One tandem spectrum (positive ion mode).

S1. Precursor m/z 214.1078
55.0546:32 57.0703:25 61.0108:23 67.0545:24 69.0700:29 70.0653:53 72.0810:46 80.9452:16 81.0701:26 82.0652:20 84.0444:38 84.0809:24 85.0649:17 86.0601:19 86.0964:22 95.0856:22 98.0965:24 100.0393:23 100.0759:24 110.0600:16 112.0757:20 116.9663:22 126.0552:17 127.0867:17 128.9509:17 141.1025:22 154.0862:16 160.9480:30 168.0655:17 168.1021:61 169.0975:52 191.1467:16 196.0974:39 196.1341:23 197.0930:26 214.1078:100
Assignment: C10H16NO4+; most likely C10H15NO4 as [M+H]+. No structure assigned. (p = 0.84). RT = 0.5 min.
Peak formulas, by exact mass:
55.0546: C4H7+ (loss of C6H9NO4)
57.0703: C4H9+ (loss of C6H7NO4)
67.0545: C5H7+ (loss of C5H9NO4)
69.0700: C5H9+ (loss of C5H7NO4)
70.0653: C4H8N+ (loss of C6H8O4)
72.0810: C4H10N+ (loss of C6H6O4)
81.0701: C6H9+ (loss of C4H7NO4)
82.0652: C5H8N+ (loss of C5H8O4)
84.0444: C4H6NO+ (loss of C6H10O3)
84.0809: C5H10N+ (loss of C5H6O4)
85.0649: C5H9O+ (loss of C5H7NO3)
86.0601: C4H8NO+ (loss of C6H8O3)
86.0964: C5H12N+ (loss of C5H4O4)
95.0856: C7H11+ (loss of C3H5NO4)
98.0965: C6H12N+ (loss of C4H4O4)
100.0393: C4H6NO2+ (loss of C6H10O2)
100.0759: C5H10NO+ (loss of C5H6O3)
110.0600: C6H8NO+ (loss of C4H8O3)
112.0757: C6H10NO+ (loss of C4H6O3)
126.0552: C6H8NO2+ (loss of C4H8O2)
154.0862: C8H12NO2+ (loss of C2H4O2)
168.0655: C8H10NO3+ (loss of C2H6O)
168.1021: C9H14NO2+ (loss of CH2O2)
196.0974: C10H14NO3+ (loss of H2O)
214.1078: C10H16NO4+ (precursor)
Structure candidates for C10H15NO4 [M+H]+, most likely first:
kainic acid, C=C(C)C1CNC(C(=O)O)C1CC(=O)O 0.20
2-oxo-N-[(3S)-2-oxooxolan-3-yl]hexanamide, CCCCC(=O)C(=O)NC1CCOC1=O 0.05
none of these 0.75

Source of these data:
Instrument: Q Exactive
Run type: blank
Method: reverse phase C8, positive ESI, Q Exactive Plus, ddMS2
Project: Mice GIMap Large-Intestine Positive
